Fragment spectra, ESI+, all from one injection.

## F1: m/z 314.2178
59.0493 : 66 [C3H7O+] / 74.0963 : 3
86.0964 : 4 / 87.0442 : 5 [C4H7O2+]
89.0599 : 72 [C4H9O2+] / 103.0394 : 3
103.0757 : 100 [C5H11O2+ (piece *CCOCCOC)] / 128.1070 : 5
132.1022 : 3 / 133.0859 : 45 [C6H13O3+ loss of C7H19NO4]
147.1016 : 29 [C7H15O3+ (piece *CCOCCOCCOC)] / 177.1121 : 15
253.1647 : 3 / 297.1911 : 61 [C13H29O7+ loss of NH3]
Call: [M+NH4]+ of C13H28O7, probably hexaethylene glycol monomethyl ether, COCCOCCOCCOCCOCCOCCO. Likely class: Organooxygen compounds. Estimated probability 0.78. It comes off at 197 s.
Ranked candidates for C13H28O7 [M+NH4]+: hexaethylene glycol monomethyl ether, COCCOCCOCCOCCOCCOCCO (0.78) | none of these (0.22)

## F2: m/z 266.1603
57.0336 : 7 [C3H5O+] / 59.0493 : 39 [C3H7O+]
97.0650 : 11 [C6H9O+ loss of C5H15NO5] / 99.0444 : 6 [C5H7O2+ loss of C6H17NO4]
101.0602 : 25 [C5H9O2+ loss of C6H15NO4] / 115.0756 : 29 [C6H11O2+ loss of C5H13NO4]
121.1018 : 11 [C9H13+ loss of C2H11NO6] / 123.0806 : 27 [C8H11O+ loss of C3H13NO5]
137.0596 : 53 [C8H9O2+ loss of C3H15NO4] / 182.0494 : 100
231.0707 : 6 / 231.1596 : 7
248.0961 : 20 / 248.1313 : 8
Call: C11H24NO6+; most likely C11H20O6 as [M+NH4]+. No structure assigned. Estimated probability 0.72. It comes off at 227 s.

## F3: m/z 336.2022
97.0651 : 100 [C6H9O+] / 99.0444 : 13 [C5H7O2+]
101.0600 : 30 [C5H9O2+] / 109.0650 : 17 [C7H9O+]
115.0755 : 23 [C6H11O2+] / 117.0548 : 20 [C5H9O3+]
123.0805 : 14 [C8H11O+] / 127.0754 : 12 [C7H11O2+]
136.0616 : 37 / 148.0617 : 27
169.0859 : 37 [C9H13O3+ loss of C6H17NO4] / 195.1379 : 17 [C12H19O2+ loss of C3H11NO5]
204.1244 : 92 [C9H18NO4+ loss of C6H12O3] / 223.1330 : 22 [C13H19O3+ loss of C2H11NO4]
Call: Tentative composition C15H30NO7+. Estimated probability 0.83. It comes off at 223 s.

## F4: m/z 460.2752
73.0285 : 55 [C3H5O2+] / 74.0964 : 8
87.0442 : 11 [C4H7O2+] / 89.0599 : 100 [C4H9O2+]
99.0807 : 16 [C6H11O+] / 103.0394 : 8 [C4H7O3+]
117.0547 : 9 [C5H9O3+] / 130.1590 : 35
133.0859 : 65 [C6H13O3+] / 177.1120 : 21 [C8H17O4+]
205.1072 : 6 [C9H17O5+] / 327.2020 : 6 [C14H31O8+ loss of C5H11NO3]
415.2524 : 11 [C18H39O10+ loss of CH3NO] / 443.2910 : 21
Call: Tentative composition C19H42NO11+. Estimated probability 0.68. It comes off at 220 s.

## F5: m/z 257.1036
95.0859 : 1 / 97.0651 : 1
109.0648 : 1 / 111.0804 : 1
113.0598 : 1 / 116.0707 : 1
159.0914 : 1 / 171.0782 : 1
186.1024 : 24 [C11H12N3+ loss of C2HNO2] / 214.0974 : 17 [C12H12N3O+ loss of HNCO]
221.1177 : 1 / 239.1171 : 3
257.1034 : 100 [precursor]
Call: [M+H]+ of C13H12N4O2, probably Lumiflavin, Cc1cc2nc3c(O)nc(=O)nc-3n(C)c2cc1C. Likely class: Pteridines and derivatives. Estimated probability 0.81. It comes off at 221 s.
Ranked candidates for C13H12N4O2 [M+H]+: Lumiflavin, Cc1cc2nc3c(O)nc(=O)nc-3n(C)c2cc1C (0.81) | none of these (0.19)

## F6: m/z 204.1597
69.0699 : 3 / 81.0700 : 4
123.1169 : 3 / 128.1434 : 100 [C8H18N+ loss of C2H4O3]
158.1539 : 12 [C9H20NO+ loss of CH2O2] / 204.1594 : 33 [precursor]
Call: [M+H]+ of C10H21NO3; best candidate, uncertain: 3-amino-2-hydroxydecanoic acid, CCCCCCCC(N)C(O)C(=O)O. Estimated probability 0.64. It comes off at 227 s.
Ranked candidates for C10H21NO3 [M+H]+: 3-amino-2-hydroxydecanoic acid, CCCCCCCC(N)C(O)C(=O)O (0.64) | none of these (0.36)

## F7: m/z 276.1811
89.0234 : 26 [C3H5O3+ loss of C10H21NO2] / 97.0651 : 32 [C6H9O+ loss of C7H17NO4]
111.0806 : 21 [C7H11O+ loss of C6H15NO4] / 113.0599 : 79 [C6H9O2+ loss of C7H17NO3]
115.0755 : 58 [C6H11O2+ loss of C7H15NO3] / 123.0804 : 21 [C8H11O+ loss of C5H15NO4]
139.0752 : 33 [C8H11O2+ loss of C5H15NO3] / 153.0911 : 22
181.0859 : 26 [C10H13O3+ loss of C3H13NO2] / 205.1223 : 41 [C13H17O2+ loss of H9NO3]
223.1329 : 100 [C13H19O3+ loss of 2 H2O + NH3] / 241.1072 : 50
241.1432 : 38 [C13H21O4+ loss of H2O + NH3] / 259.1177 : 45
Call: C13H26NO5+; most likely C13H22O5 as [M+NH4]+. No structure assigned. Estimated probability 0.87. It comes off at 216 s.

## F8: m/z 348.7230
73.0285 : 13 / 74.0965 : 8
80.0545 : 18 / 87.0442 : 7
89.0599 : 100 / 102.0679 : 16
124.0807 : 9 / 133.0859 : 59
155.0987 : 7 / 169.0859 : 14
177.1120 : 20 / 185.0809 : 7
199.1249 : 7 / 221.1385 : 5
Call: Fragments with one fitting formula: 89.0599 C4H9O2+, 87.0442 C4H7O2+, 74.0965 C4H12N+, 73.0285 C3H5O2+. It comes off at 225 s.

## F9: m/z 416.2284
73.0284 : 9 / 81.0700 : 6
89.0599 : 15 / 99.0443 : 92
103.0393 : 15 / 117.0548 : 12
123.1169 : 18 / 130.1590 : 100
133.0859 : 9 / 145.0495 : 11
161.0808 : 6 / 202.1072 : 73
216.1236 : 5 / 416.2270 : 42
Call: Tentative formulas, best first: C20H34NO8+ (score 0.51, explains 100%). Assuming C20H34NO8+: assigned ions: 216.1236 C10H18NO4+, 202.1072 C9H16NO4+, 161.0808 C7H13O4+, 145.0495 C6H9O4+, 133.0859 C6H13O3+, 123.1169 C9H15+, 117.0548 C5H9O3+, 103.0393 C4H7O3+, 99.0443 C5H7O2+, 89.0599 C4H9O2+, 81.0700 C6H9+, 73.0284 C3H5O2+. It comes off at 199 s.

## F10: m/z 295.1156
93.0704 : 4 [C7H9+] / 95.0858 : 6 [C7H11+]
97.0651 : 5 [C6H9O+ loss of C7H11NaO5] / 99.0443 : 5 [C5H7O2+ loss of C8H13NaO4]
107.0856 : 5 [C8H11+ loss of C5H9NaO6] / 109.0652 : 5 [C7H9O+ loss of C6H11NaO5]
109.1016 : 4 [C8H13+ loss of C5H7NaO6] / 121.1015 : 4 [C9H13+ loss of C4H7NaO6]
123.0805 : 5 [C8H11O+ loss of C5H9NaO5] / 125.0600 : 5 [C7H9O2+ loss of C6H11NaO4]
133.1012 : 5 [C10H13+ loss of C3H7NaO6] / 173.1324 : 5
207.0996 : 10 [C10H16NaO3+ loss of C3H4O3] / 295.1156 : 100 [precursor]
Call: Tentative composition C13H20NaO6+. Estimated probability 0.74. It comes off at 211 s.

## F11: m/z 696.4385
73.0649 : 2 / 87.0442 : 17 [C4H7O2+]
89.0598 : 100 [C4H9O2+ (piece *CCOCCO)] / 131.0703 : 5 [C6H11O3+]
133.0858 : 60 [C6H13O3+ (piece *CCOCCOCCO)] / 175.0962 : 3
177.1120 : 22 [C8H17O4+ (piece *CCOCCOCCOCCO)] / 221.1385 : 4 [C10H21O5+ (piece *CCOCCOCCOCCOCCO)]
679.4124 : 6 [C30H63O16+ loss of NH3] / 696.4369 : 3 [precursor]
Call: [M+NH4]+ of C30H62O16, probably HO-PEG15-OH, OCCOCCOCCOCCOCCOCCOCCOCCOCCOCCOCCOCCOCCOCCOCCO. Likely class: Organooxygen compounds. Estimated probability 0.89. It comes off at 225 s.
Ranked candidates for C30H62O16 [M+NH4]+: HO-PEG15-OH, OCCOCCOCCOCCOCCOCCOCCOCCOCCOCCOCCOCCOCCOCCOCCO (0.89) | none of these (0.11)

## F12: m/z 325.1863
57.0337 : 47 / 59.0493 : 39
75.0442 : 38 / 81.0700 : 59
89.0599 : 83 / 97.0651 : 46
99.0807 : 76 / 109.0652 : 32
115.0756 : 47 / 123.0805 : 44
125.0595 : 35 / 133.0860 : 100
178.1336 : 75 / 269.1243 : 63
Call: Tentative formulas, best first: C14H29O8+ (score 0.42, explains 86%). Losses from the precursor: C4H8 to 269.1243. Fragments with one fitting formula: 115.0756 C6H11O2+, 109.0652 C7H9O+, 99.0807 C6H11O+, 97.0651 C6H9O+, 89.0599 C4H9O2+, 81.0700 C6H9+, 75.0442 C3H7O2+, 59.0493 C3H7O+, 57.0337 C3H5O+. It comes off at 216 s.

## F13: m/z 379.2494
73.0284 : 11 [C3H5O2+] / 80.0545 : 15
87.0442 : 8 [C4H7O2+] / 89.0598 : 100
102.0679 : 16 / 124.0807 : 10
133.0858 : 63 / 146.0937 : 4
155.0990 : 11 / 177.1120 : 28
199.1250 : 11 / 221.1385 : 12
243.1515 : 4 / 362.2222 : 13
Call: Tentative composition C22H35O5+. Estimated probability 0.74. It comes off at 227 s.

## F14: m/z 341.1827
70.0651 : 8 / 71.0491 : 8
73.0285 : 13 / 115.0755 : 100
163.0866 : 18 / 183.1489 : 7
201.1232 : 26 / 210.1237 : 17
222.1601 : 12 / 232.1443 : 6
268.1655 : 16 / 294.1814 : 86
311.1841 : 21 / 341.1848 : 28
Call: Tentative formulas, best first: C15H25N4O5+ (score 0.21, explains 100%). Fragments with one fitting formula: 73.0285 C3H5O2+, 70.0651 C4H8N+. It comes off at 205 s.

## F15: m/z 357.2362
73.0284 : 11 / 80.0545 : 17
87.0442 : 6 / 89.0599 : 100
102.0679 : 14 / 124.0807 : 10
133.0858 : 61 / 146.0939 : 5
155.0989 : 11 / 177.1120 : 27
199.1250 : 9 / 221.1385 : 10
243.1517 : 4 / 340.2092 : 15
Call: Losses from the precursor: NH3 to 340.2092. Fragments with one fitting formula: 89.0599 C4H9O2+, 87.0442 C4H7O2+, 73.0284 C3H5O2+. It comes off at 225 s.

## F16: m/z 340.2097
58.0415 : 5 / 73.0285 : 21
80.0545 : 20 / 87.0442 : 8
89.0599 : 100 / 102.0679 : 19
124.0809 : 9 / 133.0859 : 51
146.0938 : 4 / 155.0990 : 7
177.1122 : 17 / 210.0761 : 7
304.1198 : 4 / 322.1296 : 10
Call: Fragments with one fitting formula: 89.0599 C4H9O2+, 87.0442 C4H7O2+, 73.0285 C3H5O2+. It comes off at 224 s.

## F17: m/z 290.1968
74.0964 : 53 / 101.0600 : 26 [C5H9O2+ loss of C9H19NO3]
109.0650 : 16 [C7H9O+ loss of C7H19NO4] / 111.0442 : 17 [C6H7O2+ loss of C8H21NO3]
127.0753 : 33 [C7H11O2+ loss of C7H17NO3] / 129.0546 : 22 [C6H9O3+ loss of C8H19NO2]
139.1116 : 17 [C9H15O+ loss of C5H13NO4] / 167.1066 : 22
169.0858 : 100 / 185.1170 : 19 [C10H17O3+ loss of C4H11NO2]
209.1172 : 10 [C12H17O3+ loss of C2H11NO2] / 227.1278 : 28 [C12H19O4+ loss of C2H9NO]
255.1226 : 16 / 273.1332 : 16
Call: Tentative composition C14H28NO5+. Estimated probability 0.55. It comes off at 201 s.

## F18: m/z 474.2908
73.0285 : 46 [C3H5O2+] / 74.0965 : 18
87.0442 : 30 [C4H7O2+] / 89.0599 : 80 [C4H9O2+]
103.0393 : 47 [C4H7O3+] / 127.0754 : 100 [C7H11O2+]
129.0909 : 15 [C7H13O2+] / 130.1590 : 54
133.0858 : 65 [C6H13O3+] / 157.0861 : 49 [C8H13O3+]
201.1121 : 23 [C10H17O4+] / 307.1755 : 14
439.2523 : 44 [C20H39O10+ loss of H2O + NH3] / 457.2642 : 16 [C20H41O11+ loss of NH3]
Call: Tentative composition C20H44NO11+. A better scan would help confirm this. Estimated probability 0.81. It comes off at 223 s.

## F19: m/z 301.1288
69.0335 : 14 [C4H5O+] / 83.0493 : 5 [C5H7O+]
95.0858 : 5 [C7H11+] / 97.0651 : 30 [C6H9O+]
101.0601 : 5 [C5H9O2+] / 109.0651 : 7 [C7H9O+ loss of C7H12O6]
111.0443 : 8 [C6H7O2+ loss of C8H14O5] / 119.0493 : 100 [C8H7O+ loss of C6H14O6]
129.0547 : 12 [C6H9O3+ loss of C8H12O4] / 137.0960 : 7 [C9H13O+ loss of C5H8O6]
147.0653 : 7 [C6H11O4+ loss of C8H10O3] / 169.0860 : 6 [C9H13O3+ loss of C5H8O4]
177.1273 : 6 [C12H17O+ loss of C2H4O6] / 195.1378 : 11 [C12H19O2+ loss of C2H2O5]
Call: Tentatively Cc1ccc(C(=O)OCC(O)C(O)C(O)C(O)CO)cc1 or a related isomer (C14H20O7, [M+H]+). Likely class: Benzene and substituted derivatives. Estimated probability 0.51. It comes off at 226 s.
Ranked candidates for C14H20O7 [M+H]+: Cc1ccc(C(=O)OCC(O)C(O)C(O)C(O)CO)cc1 (0.24) | Cc1ccccc1C(=O)OCC(O)C(O)C(O)C(O)CO (0.08) | none of these (0.68)

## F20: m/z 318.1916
74.0965 : 27 / 97.0651 : 15 [C6H9O+]
115.0756 : 12 [C6H11O2+] / 123.0804 : 11 [C8H11O+ loss of C7H17NO5]
139.0753 : 13 [C8H11O2+ loss of C7H17NO4] / 169.0859 : 9 [C9H13O3+ loss of C6H15NO3]
195.1013 : 10 / 225.1124 : 9 [C12H17O4+ loss of C3H11NO2]
255.1226 : 16 [C13H19O5+ loss of C2H9NO] / 265.1437 : 10 [C15H21O4+ loss of 2 H2O + NH3]
283.1178 : 14 / 283.1538 : 9 [C15H23O5+ loss of H2O + NH3]
301.1290 : 12 / 318.1914 : 100 [precursor]
Call: Composition C15H28NO6+; not identified further. A better scan would help confirm this. Estimated probability 0.97. It comes off at 209 s.

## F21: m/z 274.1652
74.0964 : 8 / 99.0443 : 5 [C5H7O2+ loss of C8H17NO3]
101.0600 : 100 [C5H9O2+ loss of C8H15NO3] / 111.0443 : 34 [C6H7O2+ loss of C7H17NO3]
139.0753 : 6 [C8H11O2+ loss of C5H13NO3] / 151.0753 : 9
153.0546 : 11 / 155.1066 : 6 [C9H15O2+ loss of C4H9NO3]
181.0857 : 26 [C10H13O3+ loss of C3H11NO2] / 199.0962 : 29 [C10H15O4+ loss of C3H9NO]
203.0700 : 10 / 211.0964 : 5 [C11H15O4+ loss of C2H9NO]
221.0811 : 11 / 239.0915 : 80
Call: Tentative composition C13H24NO5+. Estimated probability 0.65. It comes off at 202 s.

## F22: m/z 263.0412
97.0650 : 12 [C6H9O+ loss of C4H6O3S2] / 109.0650 : 14 [C7H9O+ loss of C3H6O3S2]
115.0754 : 14 [C6H11O2+ loss of C4H4O2S2] / 126.0549 : 16
170.0891 : 10 / 180.9014 : 18
199.1115 : 12 / 203.1062 : 19
217.1225 : 13 / 231.0146 : 88 [C9H11O3S2+ loss of CH4O]
232.9932 : 15 [C8H9O4S2+ loss of C2H6] / 245.1187 : 19
248.0173 : 96 [C9H12O4S2+•] / 263.0410 : 100 [precursor]
Call: Tentative composition C10H15O4S2+. A better scan would help confirm this. Estimated probability 0.73. It comes off at 212 s.

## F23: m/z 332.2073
74.0965 : 26 / 83.0492 : 16 [C5H7O+]
86.0965 : 14 / 101.0601 : 17 [C5H9O2+]
113.0598 : 21 [C6H9O2+] / 118.0864 : 31
127.0753 : 23 [C7H11O2+] / 137.0958 : 16 [C9H13O+ loss of C7H17NO5]
149.0960 : 28 [C10H13O+ loss of C6H17NO5] / 165.0909 : 19 [C10H13O2+ loss of C6H17NO4]
167.1066 : 27 [C10H15O2+ loss of C6H15NO4] / 169.0858 : 32 [C9H13O3+ loss of C7H17NO3]
185.1170 : 29 [C10H17O3+ loss of C6H13NO3] / 332.2075 : 100 [precursor]
Call: Composition C16H30NO6+; not identified further. A better scan would help confirm this. Estimated probability 0.95. It comes off at 198 s.

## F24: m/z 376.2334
74.0964 : 100 / 97.0651 : 30 [C6H9O+]
101.0602 : 24 [C5H9O2+] / 109.0649 : 38 [C7H9O+]
123.0805 : 45 [C8H11O+] / 139.0753 : 36 [C8H11O2+]
151.0753 : 19 [C9H11O2+] / 155.0700 : 20 [C8H11O3+]
169.0860 : 66 [C9H13O3+] / 183.1013 : 36 [C10H15O3+ loss of C8H19NO4]
197.0807 : 31 [C10H13O4+ loss of C8H21NO3] / 323.1488 : 22
341.1591 : 30 / 376.2350 : 46 [precursor]
Call: Tentative composition C18H34NO7+. Estimated probability 0.76. It comes off at 215 s.

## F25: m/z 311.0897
69.0699 : 11 [C5H9+] / 71.0492 : 10 [C4H7O+]
73.0285 : 29 [C3H5O2+] / 81.0700 : 33 [C6H9+]
87.0442 : 17 [C4H7O2+] / 89.0599 : 49 [C4H9O2+]
99.0807 : 50 [C6H11O+] / 133.0859 : 33
140.0374 : 55 / 141.0415 : 19
143.1067 : 55 / 151.0965 : 11
293.1242 : 21 / 311.0891 : 100 [precursor]
Call: C16H16NaO5+; most likely C16H16O5 as [M+Na]+. No structure assigned. A better scan would help confirm this. Estimated probability 0.73. It comes off at 210 s.

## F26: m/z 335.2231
73.0285 : 11 [C3H5O2+] / 80.0545 : 15
87.0443 : 6 [C4H7O2+] / 89.0599 : 100
102.0679 : 15 / 124.0807 : 10
133.0859 : 63 / 146.0938 : 4
155.0990 : 9 / 164.1044 : 3
177.1120 : 26 / 199.1251 : 9
221.1385 : 11 / 318.1963 : 14
Call: C20H31O4+; most likely C20H30O4 as [M+H]+. No structure assigned. Estimated probability 0.77. It comes off at 220 s.
Ranked candidates for C20H30O4 [M+H]+: Prostaglandin J2, CCCCCC(O)C=CC1C(=O)C=CC1CC=CCCCC(=O)O (0.28) | none of these (0.72)

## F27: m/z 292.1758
59.0493 : 51 [C3H7O+] / 97.0651 : 13 [C6H9O+ loss of C7H17NO5]
101.0601 : 18 [C5H9O2+ loss of C8H17NO4] / 109.0651 : 29 [C7H9O+ loss of C6H17NO5]
115.0756 : 11 [C6H11O2+ loss of C7H15NO4] / 123.0805 : 12 [C8H11O+ loss of C5H15NO5]
127.0753 : 14 [C7H11O2+ loss of C6H15NO4] / 131.0703 : 100 [C6H11O3+ loss of C7H15NO3]
169.0858 : 34 / 171.1015 : 9 [C9H15O3+ loss of C4H11NO3]
183.1380 : 9 [C11H19O2+ loss of C2H7NO4] / 229.1436 : 20 [C12H21O4+ loss of CH5NO2]
275.1486 : 10 [C13H23O6+ loss of NH3] / 292.1742 : 10 [precursor]
Call: C13H26NO6+; most likely C13H22O6 as [M+NH4]+. No structure assigned. Estimated probability 0.77. It comes off at 222 s.

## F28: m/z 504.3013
59.0494 : 5 [C3H7O+] / 73.0285 : 92 [C3H5O2+]
74.0964 : 5 / 87.0443 : 11 [C4H7O2+]
89.0599 : 100 [C4H9O2+] / 99.0806 : 6 [C6H11O+]
103.0393 : 6 [C4H7O3+] / 117.0548 : 9 [C5H9O3+]
130.1591 : 18 / 133.0859 : 68 [C6H13O3+]
177.1121 : 22 [C8H17O4+] / 204.1599 : 7 [C10H22NO3+]
205.1070 : 9 [C9H17O5+] / 459.2796 : 11 [C20H43O11+ loss of CH3NO]
Call: Tentative composition C21H46NO12+. Estimated probability 0.65. It comes off at 226 s.
Ranked candidates for C21H42O12 [M+NH4]+: O=C(O)CCOCCOCCOCCOCCOCCOCCOCCOCCOCCO (0.14) | O=COCCOCCOCCOCCOCCOCCOCCOCCOCCOCCO (in silico) (0.09) | COC(=O)COCCOCCOCCOCCOCCOCCOCCOCCOCCO (0.04) | none of these (0.73)

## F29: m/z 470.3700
89.0597 : 3 / 100.1123 : 13 [C6H14N+]
130.1590 : 3 / 209.1649 : 13 [C12H21N2O+]
210.1490 : 11 [C12H20NO2+] / 226.1923 : 5 [C12H24N3O+]
326.2820 : 4 / 336.2280 : 8
435.3324 : 22 [C24H43N4O3+ loss of H2O + NH3] / 453.3428 : 100 [C24H45N4O4+ loss of NH3]
Call: [M+NH4]+ of C24H44N4O4; best candidate, uncertain: O=C1CCCCC(=O)NCCCCCCNC(=O)CCCCC(=O)NCCCCCCN1. Likely class: Lactams. Estimated probability 0.66. It comes off at 222 s.
Ranked candidates for C24H44N4O4 [M+NH4]+: O=C1CCCCC(=O)NCCCCCCNC(=O)CCCCC(=O)NCCCCCCN1 (0.66) | none of these (0.34)

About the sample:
Organism listed for the study: Cyanobacteria
Instrument: Q Exactive
Study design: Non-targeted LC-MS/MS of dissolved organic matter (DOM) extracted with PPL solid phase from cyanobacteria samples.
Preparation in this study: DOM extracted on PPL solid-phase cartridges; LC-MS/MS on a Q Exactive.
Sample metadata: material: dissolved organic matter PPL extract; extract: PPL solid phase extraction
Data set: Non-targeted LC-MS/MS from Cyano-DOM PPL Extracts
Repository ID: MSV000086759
